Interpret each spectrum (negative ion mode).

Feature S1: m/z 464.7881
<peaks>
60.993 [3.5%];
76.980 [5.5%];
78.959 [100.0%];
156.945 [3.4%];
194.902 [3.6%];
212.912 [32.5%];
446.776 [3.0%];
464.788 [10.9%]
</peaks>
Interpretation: Likely inorganic or metal-containing ion. (p = 0.80). Retention time: 16.4 min. Energy setting: 40.

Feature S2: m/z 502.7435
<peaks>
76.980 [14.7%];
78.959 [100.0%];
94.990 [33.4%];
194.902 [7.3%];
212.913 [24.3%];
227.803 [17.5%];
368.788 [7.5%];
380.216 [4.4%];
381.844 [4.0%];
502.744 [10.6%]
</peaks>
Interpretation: Likely inorganic or metal-containing ion. (p = 0.80). Retention time: 16.4 min. Energy setting: 40.

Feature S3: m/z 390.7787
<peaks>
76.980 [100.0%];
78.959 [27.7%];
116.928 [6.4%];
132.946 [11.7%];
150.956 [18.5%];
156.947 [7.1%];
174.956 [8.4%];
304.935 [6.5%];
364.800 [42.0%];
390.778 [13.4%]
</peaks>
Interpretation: Likely inorganic or metal-containing ion. (p = 0.65). Retention time: 16.4 min. Energy setting: 40.

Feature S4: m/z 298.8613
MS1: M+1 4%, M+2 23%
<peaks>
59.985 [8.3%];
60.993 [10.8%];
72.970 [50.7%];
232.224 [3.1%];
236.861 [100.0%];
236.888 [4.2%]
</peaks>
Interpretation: Likely inorganic or metal-containing ion. (p = 0.80). Retention time: 16.4 min. Energy setting: 40.

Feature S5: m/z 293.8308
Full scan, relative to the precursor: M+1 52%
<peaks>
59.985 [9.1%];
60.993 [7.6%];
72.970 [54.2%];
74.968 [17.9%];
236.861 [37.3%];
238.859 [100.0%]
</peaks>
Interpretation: Likely inorganic or metal-containing ion. (p = 0.80). Retention time: 16.4 min. Energy setting: 40.

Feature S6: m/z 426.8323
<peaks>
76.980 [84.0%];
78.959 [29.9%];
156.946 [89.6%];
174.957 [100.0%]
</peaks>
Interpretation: Likely inorganic or metal-containing ion. (p = 0.80). Retention time: 16.4 min. Energy setting: 40.

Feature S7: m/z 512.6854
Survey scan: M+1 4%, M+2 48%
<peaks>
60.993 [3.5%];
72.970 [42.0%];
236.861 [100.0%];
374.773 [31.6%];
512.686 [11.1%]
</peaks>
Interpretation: Likely inorganic or metal-containing ion. (p = 0.80). Retention time: 16.4 min. Energy setting: 40.

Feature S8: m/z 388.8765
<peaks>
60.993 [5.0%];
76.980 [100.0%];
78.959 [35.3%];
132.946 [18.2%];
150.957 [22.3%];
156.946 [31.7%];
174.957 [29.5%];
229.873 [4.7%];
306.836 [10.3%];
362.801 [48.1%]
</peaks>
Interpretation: Likely inorganic or metal-containing ion. (p = 0.80) The spectrum may be mixed. Retention time: 16.4 min. Energy setting: 40.

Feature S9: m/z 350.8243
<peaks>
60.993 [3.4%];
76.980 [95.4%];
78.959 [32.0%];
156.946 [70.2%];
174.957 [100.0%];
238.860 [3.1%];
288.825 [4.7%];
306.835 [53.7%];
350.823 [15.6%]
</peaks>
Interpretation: Likely inorganic or metal-containing ion. (p = 0.80). Retention time: 16.4 min. Energy setting: 40.

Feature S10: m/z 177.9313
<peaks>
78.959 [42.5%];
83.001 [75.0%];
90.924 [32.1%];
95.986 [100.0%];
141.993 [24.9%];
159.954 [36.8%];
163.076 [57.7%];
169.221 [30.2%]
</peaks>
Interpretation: Likely inorganic or metal-containing ion. (p = 0.80). Retention time: 16.4 min. Energy setting: 40.

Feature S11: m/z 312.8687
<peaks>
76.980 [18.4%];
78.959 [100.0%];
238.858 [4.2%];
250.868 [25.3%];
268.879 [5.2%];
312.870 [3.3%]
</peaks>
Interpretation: Likely inorganic or metal-containing ion. (p = 0.80). Retention time: 16.4 min. Energy setting: 40.

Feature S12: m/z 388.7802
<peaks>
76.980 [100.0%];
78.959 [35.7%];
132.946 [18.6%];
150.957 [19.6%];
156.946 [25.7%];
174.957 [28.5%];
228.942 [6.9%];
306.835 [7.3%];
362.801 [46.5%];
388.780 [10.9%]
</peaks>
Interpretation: Likely inorganic or metal-containing ion. (p = 0.80). Retention time: 16.4 min. Energy setting: 40.

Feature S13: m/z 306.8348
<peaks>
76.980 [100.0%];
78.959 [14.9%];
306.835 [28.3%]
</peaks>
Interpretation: Likely inorganic or metal-containing ion. (p = 0.80). Retention time: 16.4 min. Energy setting: 40.

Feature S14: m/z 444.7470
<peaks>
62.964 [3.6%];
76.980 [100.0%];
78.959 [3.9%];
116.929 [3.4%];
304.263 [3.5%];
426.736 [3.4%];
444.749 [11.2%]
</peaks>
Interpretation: Likely inorganic or metal-containing ion. (p = 0.80). Retention time: 16.5 min. Energy setting: 40.

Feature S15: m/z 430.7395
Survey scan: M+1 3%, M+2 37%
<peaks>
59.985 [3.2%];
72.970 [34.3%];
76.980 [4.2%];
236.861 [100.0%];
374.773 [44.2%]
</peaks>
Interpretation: Likely inorganic or metal-containing ion. (p = 0.80). Retention time: 16.4 min. Energy setting: 40.

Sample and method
Instrument: Thermo Q Exactive HF-X Orbitrap
Preparation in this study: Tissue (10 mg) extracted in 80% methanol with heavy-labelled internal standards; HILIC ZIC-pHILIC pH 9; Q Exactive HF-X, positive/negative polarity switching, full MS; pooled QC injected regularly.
Method: data-dependent MS/MS, negative mode
Run type: pooled QC
Run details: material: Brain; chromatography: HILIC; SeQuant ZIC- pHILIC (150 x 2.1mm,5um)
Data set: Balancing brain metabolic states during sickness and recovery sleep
